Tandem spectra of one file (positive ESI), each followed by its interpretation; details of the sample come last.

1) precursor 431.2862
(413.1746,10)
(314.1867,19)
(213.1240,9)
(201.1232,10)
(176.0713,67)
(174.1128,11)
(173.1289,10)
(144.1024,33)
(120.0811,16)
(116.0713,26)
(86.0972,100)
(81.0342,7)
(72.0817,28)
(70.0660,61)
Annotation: Best ion formula, uncertain: C20H39N4O6+. Another ion of the same compound would help confirm this. Eluted at 501 s.
Fragment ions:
70.0660 C4H8N+
72.0817 C4H10N+
81.0342 C5H5O+
86.0972 C5H12N+
116.0713 C5H10NO2+
120.0811 C8H10N+
144.1024 C7H14NO2+
173.1289 C8H17N2O2+
174.1128 C8H16NO3+
176.0713 C10H10NO2+
213.1240 C10H17N2O3+
314.1867 C18H24N3O2+

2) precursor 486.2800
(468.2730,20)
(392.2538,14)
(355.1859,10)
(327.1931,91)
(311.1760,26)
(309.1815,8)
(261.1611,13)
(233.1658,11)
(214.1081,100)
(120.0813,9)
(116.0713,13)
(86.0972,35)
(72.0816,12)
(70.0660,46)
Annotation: C23H40N3O8+; most likely C23H39N3O8 as [M+H]+. No structure assigned. Eluted at 502 s.
Fragment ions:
70.0660 C4H8N+
72.0816 C4H10N+
86.0972 C5H12N+
116.0713 C5H10NO2+
120.0813 C8H10N+
214.1081 C10H16NO4+
233.1658 C14H21N2O+
261.1611 C15H21N2O2+
309.1815 C16H25N2O4+
327.1931 C16H27N2O5+
468.2730 C23H38N3O7+

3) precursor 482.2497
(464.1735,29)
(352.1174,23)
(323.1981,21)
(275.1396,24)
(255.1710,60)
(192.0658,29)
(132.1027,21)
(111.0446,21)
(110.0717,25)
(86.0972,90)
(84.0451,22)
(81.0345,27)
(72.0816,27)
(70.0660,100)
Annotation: Small ions: 132.1027 C6H14NO2+, 111.0446 C6H7O2+, 110.0717 C5H8N3+, 86.0972 C5H12N+, 84.0451 C4H6NO+, 72.0816 C4H10N+, 70.0660 C4H8N+. Possible markers: 110.0717 (histidine immonium), 86.0972 (leucine or isoleucine immonium), 84.0451 (glutamate or glutamine fragment). Formula candidates: C23H36N3O8+ (score 0.41, explains 90%). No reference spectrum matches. Eluted at 501 s.

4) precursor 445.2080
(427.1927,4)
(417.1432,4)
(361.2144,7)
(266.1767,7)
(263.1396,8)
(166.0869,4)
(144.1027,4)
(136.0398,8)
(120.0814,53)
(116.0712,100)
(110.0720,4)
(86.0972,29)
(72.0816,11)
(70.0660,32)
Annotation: C22H29N4O6+; most likely C22H28N4O6 as [M+H]+. No structure assigned. Eluted at 502 s.
Fragment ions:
70.0660 C4H8N+
72.0816 C4H10N+
86.0972 C5H12N+
110.0720 C5H8N3+
116.0712 C5H10NO2+
120.0814 C8H10N+
136.0398 C7H6NO2+
263.1396 C14H19N2O3+
266.1767 C15H24NO3+
361.2144 C20H29N2O4+

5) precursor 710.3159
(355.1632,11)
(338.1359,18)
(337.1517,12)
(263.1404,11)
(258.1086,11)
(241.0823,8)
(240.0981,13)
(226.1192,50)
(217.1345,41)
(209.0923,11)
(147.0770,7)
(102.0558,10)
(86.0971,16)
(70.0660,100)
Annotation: Small ions: 147.0770 C5H11N2O3+, 102.0558 C4H8NO2+, 86.0971 C5H12N+, 70.0660 C4H8N+. Possible markers: 86.0971 (leucine or isoleucine immonium), 70.0660 (proline immonium). No confident formula. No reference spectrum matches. Eluted at 500 s.

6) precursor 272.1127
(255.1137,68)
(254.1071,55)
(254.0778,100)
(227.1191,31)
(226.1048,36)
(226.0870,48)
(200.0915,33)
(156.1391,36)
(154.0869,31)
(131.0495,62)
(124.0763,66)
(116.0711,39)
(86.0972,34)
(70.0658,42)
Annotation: Best ion formula, uncertain: C12H18NO6+. A better scan would help confirm this. Eluted at 502 s.

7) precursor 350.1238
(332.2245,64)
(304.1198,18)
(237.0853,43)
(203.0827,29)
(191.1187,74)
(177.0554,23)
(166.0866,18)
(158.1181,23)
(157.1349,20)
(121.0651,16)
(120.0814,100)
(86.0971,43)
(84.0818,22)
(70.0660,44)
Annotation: Best ion formula, uncertain: C17H20NO7+. A better scan would help confirm this. Eluted at 501 s.
Fragment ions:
70.0660 C4H8N+
84.0818 C5H10N+
86.0971 C5H12N+
120.0814 C8H10N+
121.0651 C8H9O+
166.0866 C9H12NO2+
177.0554 C10H9O3+
304.1198 C16H18NO5+

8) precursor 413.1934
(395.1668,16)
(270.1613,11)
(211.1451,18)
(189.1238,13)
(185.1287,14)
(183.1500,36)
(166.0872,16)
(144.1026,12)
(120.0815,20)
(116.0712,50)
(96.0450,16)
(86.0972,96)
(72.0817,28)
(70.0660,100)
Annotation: Small ions: 166.0872 C9H12NO2+, 144.1026 C7H14NO2+, 120.0815 C8H10N+, 116.0712 C5H10NO2+, 96.0450 C5H6NO+, 86.0972 C5H12N+, 70.0660 C4H8N+. Possible markers: 120.0815 (phenylalanine immonium), 86.0972 (leucine or isoleucine immonium), 70.0660 (proline immonium). No confident formula. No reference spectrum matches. Eluted at 501 s.

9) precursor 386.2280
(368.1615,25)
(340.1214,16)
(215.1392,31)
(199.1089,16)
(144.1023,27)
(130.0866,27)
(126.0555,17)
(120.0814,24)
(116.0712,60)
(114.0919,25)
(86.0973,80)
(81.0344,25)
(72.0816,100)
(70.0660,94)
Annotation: Best ion formula, uncertain: C18H32N3O6+. Eluted at 501 s.
Fragment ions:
70.0660 C4H8N+
72.0816 C4H10N+
81.0344 C5H5O+
86.0973 C5H12N+
114.0919 C6H12NO+
116.0712 C5H10NO2+
120.0814 C8H10N+
126.0555 C6H8NO2+
130.0866 C6H12NO2+
144.1023 C7H14NO2+
199.1089 C9H15N2O3+
215.1392 C10H19N2O3+

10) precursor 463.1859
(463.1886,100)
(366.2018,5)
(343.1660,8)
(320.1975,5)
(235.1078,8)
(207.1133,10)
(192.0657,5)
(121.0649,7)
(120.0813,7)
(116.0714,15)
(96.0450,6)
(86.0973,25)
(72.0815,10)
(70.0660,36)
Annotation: Small ions: 121.0649 C8H9O+, 120.0813 C8H10N+, 116.0714 C5H10NO2+, 96.0450 C5H6NO+, 86.0973 C5H12N+, 72.0815 C4H10N+, 70.0660 C4H8N+. Possible markers: 120.0813 (phenylalanine immonium), 86.0973 (leucine or isoleucine immonium), 70.0660 (proline immonium). No confident formula. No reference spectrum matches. Eluted at 500 s.

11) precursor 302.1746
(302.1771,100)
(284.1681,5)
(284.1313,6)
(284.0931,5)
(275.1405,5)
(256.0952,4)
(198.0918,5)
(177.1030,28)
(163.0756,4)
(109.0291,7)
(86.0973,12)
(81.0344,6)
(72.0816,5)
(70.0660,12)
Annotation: Small ions: 109.0291 C6H5O2+, 86.0973 C5H12N+, 81.0344 C5H5O+, 72.0816 C4H10N+, 70.0660 C4H8N+. Possible markers: 86.0973 (leucine or isoleucine immonium), 70.0660 (proline immonium). No confident formula. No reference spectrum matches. Eluted at 502 s.

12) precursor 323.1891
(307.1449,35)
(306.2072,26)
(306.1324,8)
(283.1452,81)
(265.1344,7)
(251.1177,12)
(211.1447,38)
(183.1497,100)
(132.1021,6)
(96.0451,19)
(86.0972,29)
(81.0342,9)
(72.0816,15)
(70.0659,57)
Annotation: Small ions: 96.0451 C5H6NO+, 86.0972 C5H12N+, 81.0342 C5H5O+, 72.0816 C4H10N+, 70.0659 C4H8N+. Possible markers: 86.0972 (leucine or isoleucine immonium), 70.0659 (proline immonium). No confident formula. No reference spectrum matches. Eluted at 500 s.

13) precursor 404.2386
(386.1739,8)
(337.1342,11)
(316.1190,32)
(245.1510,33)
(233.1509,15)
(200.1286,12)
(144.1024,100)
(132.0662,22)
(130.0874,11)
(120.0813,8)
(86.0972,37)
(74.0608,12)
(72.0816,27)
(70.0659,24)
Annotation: C18H34N3O7+; most likely C18H33N3O7 as [M+H]+. No structure assigned. Eluted at 501 s.
Fragment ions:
70.0659 C4H8N+
72.0816 C4H10N+
74.0608 C3H8NO+
86.0972 C5H12N+
120.0813 C8H10N+
130.0874 C6H12NO2+
132.0662 C5H10NO3+
144.1024 C7H14NO2+
200.1286 C10H18NO3+
233.1509 C10H21N2O4+
245.1510 C11H21N2O4+

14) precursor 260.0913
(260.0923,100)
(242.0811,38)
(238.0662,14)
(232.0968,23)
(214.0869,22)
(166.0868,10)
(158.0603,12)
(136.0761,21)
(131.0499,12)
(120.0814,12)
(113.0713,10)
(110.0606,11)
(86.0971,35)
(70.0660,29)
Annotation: C14H14NO4+; most likely C14H13NO4 as [M+H]+. No structure assigned. Eluted at 500 s.
Fragment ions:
70.0660 C4H8N+
110.0606 C6H8NO+
120.0814 C8H10N+
131.0499 C9H7O+
136.0761 C8H10NO+
158.0603 C10H8NO+
214.0869 C13H12NO2+
260.0923 C14H14NO4+ precursor

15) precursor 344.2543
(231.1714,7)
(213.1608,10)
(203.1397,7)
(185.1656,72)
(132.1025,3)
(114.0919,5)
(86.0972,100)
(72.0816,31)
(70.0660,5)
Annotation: Tentatively Val-Leu-Ile, CCC(C)C(NC(=O)C(CC(C)C)NC(=O)C(N)C(C)C)C(=O)O or a related isomer (C17H33N3O4, [M+H]+). Class: Polypeptides. Eluted at 502 s.
Fragment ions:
70.0660 C4H8N+
72.0816 C4H10N+
86.0972 C5H12N+
114.0919 C6H12NO+
185.1656 C10H21N2O+
203.1397 C9H19N2O3+
213.1608 C11H21N2O2+
231.1714 C11H23N2O3+
Ranked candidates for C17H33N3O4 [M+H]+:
Val-Ile-Ile, CCC(C)C(NC(=O)C(NC(=O)C(N)C(C)C)C(C)CC)C(=O)O, p=0.06
Val-Ile-Leu, CCC(C)C(NC(=O)C(N)C(C)C)C(=O)NC(CC(C)C)C(=O)O, p=0.04
Val-Leu-Ile, CCC(C)C(NC(=O)C(CC(C)C)NC(=O)C(N)C(C)C)C(=O)O, p=0.03
none of these, p=0.87

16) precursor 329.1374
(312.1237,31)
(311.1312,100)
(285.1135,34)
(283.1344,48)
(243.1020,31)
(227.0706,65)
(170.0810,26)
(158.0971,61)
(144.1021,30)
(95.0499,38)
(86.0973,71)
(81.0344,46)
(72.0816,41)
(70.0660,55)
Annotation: Losses from the precursor: CH2O2 to 283.1344. Small ions: 158.0971 C11H12N+, 95.0499 C6H7O+, 86.0973 C5H12N+, 81.0344 C5H5O+, 72.0816 C4H10N+. Possible markers: 86.0973 (leucine or isoleucine immonium). No confident formula. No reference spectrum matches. Eluted at 501 s.

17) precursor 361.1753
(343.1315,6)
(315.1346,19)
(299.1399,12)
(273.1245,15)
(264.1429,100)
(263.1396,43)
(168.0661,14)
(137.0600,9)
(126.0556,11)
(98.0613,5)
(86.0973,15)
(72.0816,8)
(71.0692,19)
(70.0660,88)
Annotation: Losses from the precursor: C2H6O to 315.1346. Small ions: 168.0661 C8H10NO3+, 126.0556 C6H8NO2+, 86.0973 C5H12N+, 72.0816 C4H10N+, 70.0660 C4H8N+. Possible markers: 86.0973 (leucine or isoleucine immonium), 70.0660 (proline immonium). No confident formula. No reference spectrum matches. Eluted at 501 s.

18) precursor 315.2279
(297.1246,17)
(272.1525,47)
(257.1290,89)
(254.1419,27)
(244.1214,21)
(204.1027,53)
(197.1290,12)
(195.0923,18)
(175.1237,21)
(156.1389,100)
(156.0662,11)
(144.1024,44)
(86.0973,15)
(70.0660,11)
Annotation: Small ions: 156.1389 C9H18NO+, 156.0662 C7H10NO3+, 144.1024 C7H14NO2+, 86.0973 C5H12N+, 70.0660 C4H8N+. Possible markers: 86.0973 (leucine or isoleucine immonium). No confident formula. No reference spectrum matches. Eluted at 500 s.

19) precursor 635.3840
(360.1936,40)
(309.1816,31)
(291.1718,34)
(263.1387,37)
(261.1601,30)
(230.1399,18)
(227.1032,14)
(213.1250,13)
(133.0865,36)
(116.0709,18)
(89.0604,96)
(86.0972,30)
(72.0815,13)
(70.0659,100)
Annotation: Small ions: 133.0865 C6H13O3+, 116.0709 C5H10NO2+, 89.0604 C4H9O2+, 86.0972 C5H12N+, 72.0815 C4H10N+, 70.0659 C4H8N+. Possible markers: 133.0865 (polyethylene glycol unit), 89.0604 (polyethylene glycol unit), 86.0972 (leucine or isoleucine immonium). No confident formula. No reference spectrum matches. Eluted at 501 s.

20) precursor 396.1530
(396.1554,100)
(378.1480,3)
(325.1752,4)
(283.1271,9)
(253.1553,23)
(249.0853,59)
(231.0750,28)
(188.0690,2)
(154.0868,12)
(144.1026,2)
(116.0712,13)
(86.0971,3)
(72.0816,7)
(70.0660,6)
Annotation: Best ion formula, uncertain: C19H23N3NaO5+. Eluted at 502 s.
Fragment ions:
70.0660 C4H8N+
72.0816 C4H10N+
86.0971 C5H12N+
116.0712 C5H10NO2+
154.0868 C8H12NO2+
231.0750 C10H12N2NaO3+
249.0853 C10H14N2NaO4+
253.1553 C13H21N2O3+
396.1554 C19H23N3NaO5+ precursor

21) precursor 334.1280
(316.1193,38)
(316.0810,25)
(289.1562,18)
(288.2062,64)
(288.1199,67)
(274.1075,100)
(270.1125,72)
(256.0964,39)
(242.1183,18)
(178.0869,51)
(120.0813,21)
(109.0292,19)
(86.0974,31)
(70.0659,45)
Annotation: Losses from the precursor: H2O to 316.1193, C2H4O2 to 274.1075, CH2O2 + H2O to 270.1125. Small ions: 120.0813 C8H10N+, 109.0292 C6H5O2+, 86.0974 C5H12N+, 70.0659 C4H8N+. Possible markers: 120.0813 (phenylalanine immonium), 86.0974 (leucine or isoleucine immonium), 70.0659 (proline immonium). No confident formula. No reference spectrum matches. Eluted at 501 s.

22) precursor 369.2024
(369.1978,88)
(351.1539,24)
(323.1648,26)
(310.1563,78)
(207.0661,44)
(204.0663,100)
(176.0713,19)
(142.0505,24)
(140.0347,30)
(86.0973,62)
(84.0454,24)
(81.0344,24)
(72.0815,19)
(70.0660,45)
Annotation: Reads as metal adduct ion. Eluted at 500 s.

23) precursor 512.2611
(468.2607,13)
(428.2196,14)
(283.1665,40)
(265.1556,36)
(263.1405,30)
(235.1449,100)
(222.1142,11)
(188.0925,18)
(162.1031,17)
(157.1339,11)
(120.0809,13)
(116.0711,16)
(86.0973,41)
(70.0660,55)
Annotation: Small ions: 162.1031 C9H12N3+, 157.1339 C8H17N2O+, 120.0809 C8H10N+, 116.0711 C5H10NO2+, 86.0973 C5H12N+, 70.0660 C4H8N+. Possible markers: 86.0973 (leucine or isoleucine immonium), 70.0660 (proline immonium). No confident formula. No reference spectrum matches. Eluted at 502 s.

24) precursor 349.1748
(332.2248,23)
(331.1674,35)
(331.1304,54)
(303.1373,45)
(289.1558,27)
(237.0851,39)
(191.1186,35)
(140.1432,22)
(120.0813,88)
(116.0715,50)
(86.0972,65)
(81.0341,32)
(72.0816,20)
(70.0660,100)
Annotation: Losses from the precursor: C2H4O2 to 289.1558. Formula candidates: C18H25N2O5+ (score 0.68, explains 60%). The first would be C18H24N2O5 as [M+H]+. If C18H25N2O5+: main product ions: 331.1674 C18H23N2O4+, 289.1558 C16H21N2O3+, 191.1186 C11H15N2O+, 140.1432 C9H18N+, 120.0813 C8H10N+, 116.0715 C5H10NO2+, 86.0972 C5H12N+, 81.0341 C5H5O+, 72.0816 C4H10N+, 70.0660 C4H8N+. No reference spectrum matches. Eluted at 501 s.

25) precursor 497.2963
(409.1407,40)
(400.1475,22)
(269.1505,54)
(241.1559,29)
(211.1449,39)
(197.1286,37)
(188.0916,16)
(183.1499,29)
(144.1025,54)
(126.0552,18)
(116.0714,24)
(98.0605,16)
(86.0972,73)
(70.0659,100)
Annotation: Best ion formula, uncertain: C24H41N4O7+. Eluted at 501 s.
Fragment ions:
70.0659 C4H8N+
86.0972 C5H12N+
98.0605 C5H8NO+
116.0714 C5H10NO2+
126.0552 C6H8NO2+
144.1025 C7H14NO2+
183.1499 C10H19N2O+
197.1286 C10H17N2O2+
211.1449 C11H19N2O2+
241.1559 C12H21N2O3+
269.1505 C13H21N2O4+

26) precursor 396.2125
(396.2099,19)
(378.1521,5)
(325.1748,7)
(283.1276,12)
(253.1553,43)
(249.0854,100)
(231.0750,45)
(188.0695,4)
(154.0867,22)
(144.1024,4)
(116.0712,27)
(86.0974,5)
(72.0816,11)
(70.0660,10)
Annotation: The ion is C19H30N3O6+. Another ion of the same compound would help confirm this. Eluted at 502 s.
Fragment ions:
70.0660 C4H8N+
72.0816 C4H10N+
86.0974 C5H12N+
116.0712 C5H10NO2+
154.0867 C8H12NO2+
231.0750 C9H13NO6+•
253.1553 C13H21N2O3+

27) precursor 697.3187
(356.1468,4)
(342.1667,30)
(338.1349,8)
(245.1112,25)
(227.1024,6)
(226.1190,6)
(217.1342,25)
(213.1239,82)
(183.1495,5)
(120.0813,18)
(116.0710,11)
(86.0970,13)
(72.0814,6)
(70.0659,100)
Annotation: Best ion formula, uncertain: C34H45N6O10+. Eluted at 501 s.
Fragment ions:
70.0659 C4H8N+
72.0814 C4H10N+
86.0970 C5H12N+
116.0710 C5H10NO2+
120.0813 C8H10N+
183.1495 C10H19N2O+
213.1239 C10H17N2O3+
217.1342 C13H17N2O+
226.1190 C10H16N3O3+
245.1112 C5H17N4O7+
342.1667 C15H24N3O6+
356.1468 C15H22N3O7+

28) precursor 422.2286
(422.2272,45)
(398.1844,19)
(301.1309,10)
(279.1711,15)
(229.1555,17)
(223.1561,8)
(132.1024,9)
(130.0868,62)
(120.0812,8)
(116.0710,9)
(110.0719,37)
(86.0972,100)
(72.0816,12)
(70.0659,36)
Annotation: C21H32N3O6+; most likely C21H31N3O6 as [M+H]+. No structure assigned. Eluted at 501 s.
Fragment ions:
70.0659 C4H8N+
72.0816 C4H10N+
86.0972 C5H12N+
110.0719 C5H8N3+
116.0710 C5H10NO2+
120.0812 C8H10N+
130.0868 C6H12NO2+
132.1024 C6H14NO2+
229.1555 C11H21N2O3+
279.1711 C15H23N2O3+
422.2272 C21H32N3O6+ precursor

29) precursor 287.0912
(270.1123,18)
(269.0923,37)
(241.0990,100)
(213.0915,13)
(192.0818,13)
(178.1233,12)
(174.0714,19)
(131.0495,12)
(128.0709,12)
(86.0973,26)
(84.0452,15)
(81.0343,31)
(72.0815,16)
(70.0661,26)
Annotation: Losses from the precursor: C2H2O3 to 213.0915. Small ions: 128.0709 C6H10NO2+, 86.0973 C5H12N+, 84.0452 C4H6NO+, 81.0343 C5H5O+, 72.0815 C4H10N+. Possible markers: 86.0973 (leucine or isoleucine immonium). No confident formula. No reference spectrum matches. Eluted at 501 s.

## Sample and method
Source given for the study: cereal vinegar sediment (food)
Acquired on: Q Exactive HF-X
Material: cereal vinegar sediment
Method: positive mode, HSS T3, Q Exactive HF-X
Extract: 80% methanol
Study: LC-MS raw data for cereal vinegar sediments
